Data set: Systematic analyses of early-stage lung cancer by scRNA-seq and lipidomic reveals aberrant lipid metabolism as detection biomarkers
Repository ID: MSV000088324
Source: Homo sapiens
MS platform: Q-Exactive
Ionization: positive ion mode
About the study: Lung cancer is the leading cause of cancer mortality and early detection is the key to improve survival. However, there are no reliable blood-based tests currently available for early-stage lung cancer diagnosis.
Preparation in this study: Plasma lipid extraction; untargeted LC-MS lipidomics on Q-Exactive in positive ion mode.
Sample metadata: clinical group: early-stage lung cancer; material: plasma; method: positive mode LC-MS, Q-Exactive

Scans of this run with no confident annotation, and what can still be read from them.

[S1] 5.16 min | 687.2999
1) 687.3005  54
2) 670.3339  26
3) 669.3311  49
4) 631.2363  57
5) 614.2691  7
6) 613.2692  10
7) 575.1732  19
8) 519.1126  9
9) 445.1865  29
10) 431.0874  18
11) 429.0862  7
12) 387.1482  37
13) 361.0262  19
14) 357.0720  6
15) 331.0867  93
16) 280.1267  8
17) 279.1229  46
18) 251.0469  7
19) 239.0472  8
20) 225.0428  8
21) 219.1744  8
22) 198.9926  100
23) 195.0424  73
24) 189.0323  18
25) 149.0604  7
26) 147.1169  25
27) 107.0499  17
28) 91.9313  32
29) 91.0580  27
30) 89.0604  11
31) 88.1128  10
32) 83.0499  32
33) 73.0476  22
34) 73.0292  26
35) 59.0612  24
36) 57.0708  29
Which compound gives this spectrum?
Fragments with one fitting formula: 89.0604 C4H9O2+, 88.1128 C5H14N+, 73.0292 C3H5O2+, 59.0612 C2H7N2+, 57.0708 C4H9+.

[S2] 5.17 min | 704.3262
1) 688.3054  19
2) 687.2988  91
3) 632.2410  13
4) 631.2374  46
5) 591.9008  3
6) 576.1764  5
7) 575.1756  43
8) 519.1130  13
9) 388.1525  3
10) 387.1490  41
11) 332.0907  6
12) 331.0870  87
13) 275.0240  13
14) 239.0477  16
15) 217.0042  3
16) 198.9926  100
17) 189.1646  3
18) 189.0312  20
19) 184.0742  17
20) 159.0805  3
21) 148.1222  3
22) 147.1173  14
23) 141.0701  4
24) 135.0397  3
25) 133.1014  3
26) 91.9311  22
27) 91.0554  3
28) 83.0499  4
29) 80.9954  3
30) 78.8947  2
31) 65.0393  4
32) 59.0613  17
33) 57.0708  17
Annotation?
Fragments with one fitting formula: 147.1173 C11H15+, 59.0613 C2H7N2+, 57.0708 C4H9+.

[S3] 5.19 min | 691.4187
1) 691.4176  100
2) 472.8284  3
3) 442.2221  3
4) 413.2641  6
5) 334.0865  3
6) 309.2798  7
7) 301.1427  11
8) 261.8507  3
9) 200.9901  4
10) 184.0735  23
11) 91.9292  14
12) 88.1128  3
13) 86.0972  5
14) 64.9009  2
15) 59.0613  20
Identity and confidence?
Fragments with one fitting formula: 88.1128 C5H14N+, 86.0972 C5H12N+, 59.0613 C2H7N2+.

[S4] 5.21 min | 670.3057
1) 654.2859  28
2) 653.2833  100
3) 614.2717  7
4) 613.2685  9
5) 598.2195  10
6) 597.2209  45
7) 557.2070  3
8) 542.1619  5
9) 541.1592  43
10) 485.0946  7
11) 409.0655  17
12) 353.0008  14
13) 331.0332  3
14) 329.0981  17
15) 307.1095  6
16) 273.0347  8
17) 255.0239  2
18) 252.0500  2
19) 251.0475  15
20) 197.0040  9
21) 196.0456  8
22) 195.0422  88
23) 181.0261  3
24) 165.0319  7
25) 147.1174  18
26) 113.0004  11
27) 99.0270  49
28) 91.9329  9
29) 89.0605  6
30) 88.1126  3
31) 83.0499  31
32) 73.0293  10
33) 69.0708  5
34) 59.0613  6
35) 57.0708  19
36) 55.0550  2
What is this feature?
Losses from the precursor: NH3 to 653.2833. Fragments with one fitting formula: 147.1174 C11H15+, 89.0605 C4H9O2+, 73.0293 C3H5O2+, 69.0708 C5H9+, 59.0613 C2H7N2+, 57.0708 C4H9+.

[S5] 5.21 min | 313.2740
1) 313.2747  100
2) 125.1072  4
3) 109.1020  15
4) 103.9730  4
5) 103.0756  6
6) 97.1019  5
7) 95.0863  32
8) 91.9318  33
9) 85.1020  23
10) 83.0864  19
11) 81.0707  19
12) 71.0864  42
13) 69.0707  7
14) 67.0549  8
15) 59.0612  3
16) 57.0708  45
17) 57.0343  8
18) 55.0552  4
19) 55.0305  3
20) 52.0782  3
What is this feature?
Likely the lipid MG 16:0 (C19H38O4, [M+H-H2O]+).
Peak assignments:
  55.0552 = C4H7+
  57.0343 = C3H5O+
  57.0708 = C4H9+
  67.0549 = C5H7+
  69.0707 = C5H9+
  71.0864 = C5H11+
  81.0707 = C6H9+
  83.0864 = C6H11+
  85.1020 = C6H13+
  95.0863 = C7H11+
  97.1019 = C7H13+
  103.0756 = C5H11O2+
  109.1020 = C8H13+
  313.2747 = precursor

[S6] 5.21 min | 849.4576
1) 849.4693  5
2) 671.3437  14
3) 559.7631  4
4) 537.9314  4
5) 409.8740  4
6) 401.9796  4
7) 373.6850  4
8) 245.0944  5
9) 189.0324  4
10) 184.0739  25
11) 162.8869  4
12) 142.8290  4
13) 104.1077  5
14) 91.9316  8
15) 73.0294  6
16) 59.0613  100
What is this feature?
Fragments with one fitting formula: 104.1077 C5H14NO+, 73.0294 C3H5O2+, 59.0613 C2H7N2+.

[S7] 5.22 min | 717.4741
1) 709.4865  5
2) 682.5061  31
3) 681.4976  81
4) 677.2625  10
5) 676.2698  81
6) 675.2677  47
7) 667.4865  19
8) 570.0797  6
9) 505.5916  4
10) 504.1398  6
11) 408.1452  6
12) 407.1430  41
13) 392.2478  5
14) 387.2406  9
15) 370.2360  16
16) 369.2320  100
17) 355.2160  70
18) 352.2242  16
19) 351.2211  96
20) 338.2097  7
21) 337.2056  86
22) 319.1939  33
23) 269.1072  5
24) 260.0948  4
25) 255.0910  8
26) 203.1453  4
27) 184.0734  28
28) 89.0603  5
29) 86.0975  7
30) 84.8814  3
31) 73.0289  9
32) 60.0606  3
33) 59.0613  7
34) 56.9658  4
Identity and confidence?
Losses from the precursor: HCl to 681.4976. Fragments with one fitting formula: 89.0603 C4H9O2+, 86.0975 C5H12N+, 73.0289 C3H5O2+, 59.0613 C2H7N2+.

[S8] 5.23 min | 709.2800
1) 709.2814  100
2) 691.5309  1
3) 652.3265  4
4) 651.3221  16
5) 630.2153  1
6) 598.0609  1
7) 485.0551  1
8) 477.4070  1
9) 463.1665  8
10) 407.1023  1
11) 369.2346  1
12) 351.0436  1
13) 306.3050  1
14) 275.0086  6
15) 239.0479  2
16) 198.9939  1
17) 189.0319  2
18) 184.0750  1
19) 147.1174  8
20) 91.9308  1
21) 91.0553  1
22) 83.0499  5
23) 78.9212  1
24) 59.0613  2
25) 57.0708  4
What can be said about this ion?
Fragments with one fitting formula: 147.1174 C11H15+, 59.0613 C2H7N2+, 57.0708 C4H9+.
